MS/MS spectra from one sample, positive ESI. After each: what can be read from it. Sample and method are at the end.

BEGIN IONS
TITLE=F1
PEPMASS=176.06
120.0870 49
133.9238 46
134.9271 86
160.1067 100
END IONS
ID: Reads as inorganic or metal-containing ion. This scan alone may not settle the call. Retention time: 17.1 min.

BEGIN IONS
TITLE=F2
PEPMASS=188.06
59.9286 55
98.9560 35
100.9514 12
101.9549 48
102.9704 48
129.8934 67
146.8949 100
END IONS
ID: Reads as inorganic or metal-containing ion. This scan alone may not settle the call. Retention time: 17.1 min.

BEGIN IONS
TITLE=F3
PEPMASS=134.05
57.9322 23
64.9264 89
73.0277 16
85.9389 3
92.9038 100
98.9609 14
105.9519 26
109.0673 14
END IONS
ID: Reads as inorganic or metal-containing ion. Retention time: 17.1 min.

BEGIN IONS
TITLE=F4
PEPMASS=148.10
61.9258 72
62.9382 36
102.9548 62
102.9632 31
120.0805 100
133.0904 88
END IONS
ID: Reads as inorganic or metal-containing ion. This scan alone may not settle the call. Retention time: 17.2 min.

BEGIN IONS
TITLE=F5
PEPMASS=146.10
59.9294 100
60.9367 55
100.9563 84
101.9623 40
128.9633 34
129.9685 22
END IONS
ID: Reads as inorganic or metal-containing ion. Retention time: 17.2 min.

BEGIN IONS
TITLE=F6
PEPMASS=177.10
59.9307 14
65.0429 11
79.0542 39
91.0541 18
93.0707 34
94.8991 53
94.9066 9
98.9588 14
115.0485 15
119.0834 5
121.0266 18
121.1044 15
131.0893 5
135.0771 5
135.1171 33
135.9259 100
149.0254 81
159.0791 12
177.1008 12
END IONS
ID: Low-mass fragments fit 79.0542 C6H7+. Formula: undetermined. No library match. Retention time: 17.2 min.

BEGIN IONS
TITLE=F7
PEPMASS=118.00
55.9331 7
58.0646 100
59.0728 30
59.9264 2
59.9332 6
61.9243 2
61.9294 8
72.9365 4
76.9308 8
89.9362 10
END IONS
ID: Reads as inorganic or metal-containing ion. This scan alone may not settle the call. Retention time: 17.2 min.

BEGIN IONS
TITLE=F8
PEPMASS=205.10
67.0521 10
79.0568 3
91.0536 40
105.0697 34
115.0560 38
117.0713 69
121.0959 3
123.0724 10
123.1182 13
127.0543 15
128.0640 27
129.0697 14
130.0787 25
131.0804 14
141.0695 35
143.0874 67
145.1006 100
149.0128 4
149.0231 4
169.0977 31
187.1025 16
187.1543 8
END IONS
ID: Low-mass fragments fit 141.0695 C11H9+, 129.0697 C10H9+, 127.0543 C10H7+, 105.0697 C8H9+. Formula: undetermined. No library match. Retention time: 17.2 min.

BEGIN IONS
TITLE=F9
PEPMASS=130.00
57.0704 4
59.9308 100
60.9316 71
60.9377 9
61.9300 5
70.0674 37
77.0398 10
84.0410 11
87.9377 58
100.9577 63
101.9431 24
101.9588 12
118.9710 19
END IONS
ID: Reads as inorganic or metal-containing ion. Retention time: 17.2 min.

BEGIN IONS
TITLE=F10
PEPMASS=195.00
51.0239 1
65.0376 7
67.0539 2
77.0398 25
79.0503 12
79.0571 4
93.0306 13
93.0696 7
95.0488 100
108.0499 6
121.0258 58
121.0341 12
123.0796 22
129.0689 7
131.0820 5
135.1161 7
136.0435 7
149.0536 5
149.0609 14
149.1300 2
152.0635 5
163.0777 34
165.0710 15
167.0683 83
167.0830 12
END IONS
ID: Formula: undetermined. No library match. Retention time: 17.2 min.

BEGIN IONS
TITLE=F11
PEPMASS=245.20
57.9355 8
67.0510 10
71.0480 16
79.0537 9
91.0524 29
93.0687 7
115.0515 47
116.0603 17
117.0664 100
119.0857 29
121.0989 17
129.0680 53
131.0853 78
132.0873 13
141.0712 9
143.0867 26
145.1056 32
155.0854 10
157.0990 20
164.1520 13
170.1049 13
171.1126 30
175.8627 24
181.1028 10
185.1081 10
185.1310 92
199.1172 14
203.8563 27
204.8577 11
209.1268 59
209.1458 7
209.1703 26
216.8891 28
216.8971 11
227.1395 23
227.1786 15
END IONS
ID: Reads as inorganic or metal-containing ion. This scan alone may not settle the call. Retention time: 17.2 min.

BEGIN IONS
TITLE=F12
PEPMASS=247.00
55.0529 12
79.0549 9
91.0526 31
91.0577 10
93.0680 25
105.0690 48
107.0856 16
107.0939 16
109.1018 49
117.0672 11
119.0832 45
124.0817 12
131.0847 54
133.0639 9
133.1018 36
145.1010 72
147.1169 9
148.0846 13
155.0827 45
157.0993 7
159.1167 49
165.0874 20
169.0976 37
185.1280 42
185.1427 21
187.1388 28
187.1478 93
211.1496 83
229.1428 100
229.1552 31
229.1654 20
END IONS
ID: Reads as inorganic or metal-containing ion. This scan alone may not settle the call. Retention time: 17.2 min.

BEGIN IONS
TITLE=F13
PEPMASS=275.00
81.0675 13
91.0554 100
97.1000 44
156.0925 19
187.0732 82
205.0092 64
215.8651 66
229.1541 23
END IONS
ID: Reads as inorganic or metal-containing ion. This scan alone may not settle the call. Retention time: 17.2 min.

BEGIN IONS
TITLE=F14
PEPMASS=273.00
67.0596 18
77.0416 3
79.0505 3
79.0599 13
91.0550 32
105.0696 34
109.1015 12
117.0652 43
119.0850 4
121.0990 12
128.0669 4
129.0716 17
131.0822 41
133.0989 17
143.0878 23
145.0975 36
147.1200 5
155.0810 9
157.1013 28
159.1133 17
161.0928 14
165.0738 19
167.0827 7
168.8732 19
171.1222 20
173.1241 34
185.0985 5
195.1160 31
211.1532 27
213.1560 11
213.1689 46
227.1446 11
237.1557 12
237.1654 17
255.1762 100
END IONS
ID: Reads as inorganic or metal-containing ion. This scan alone may not settle the call. Retention time: 17.2 min.

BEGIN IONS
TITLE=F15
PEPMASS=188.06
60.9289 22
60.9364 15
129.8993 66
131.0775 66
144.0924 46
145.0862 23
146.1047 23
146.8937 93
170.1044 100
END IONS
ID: Reads as inorganic or metal-containing ion. This scan alone may not settle the call. Retention time: 17.2 min.

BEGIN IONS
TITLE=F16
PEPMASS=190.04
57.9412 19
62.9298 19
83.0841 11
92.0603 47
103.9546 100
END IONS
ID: Reads as inorganic or metal-containing ion. This scan alone may not settle the call. Retention time: 17.2 min.

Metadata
Species: Mus musculus
MS platform: ABI Sciex 5600 TripleTOF
Genotype: wild type
Material: serum
Treatment: none (chow diet)
Sample: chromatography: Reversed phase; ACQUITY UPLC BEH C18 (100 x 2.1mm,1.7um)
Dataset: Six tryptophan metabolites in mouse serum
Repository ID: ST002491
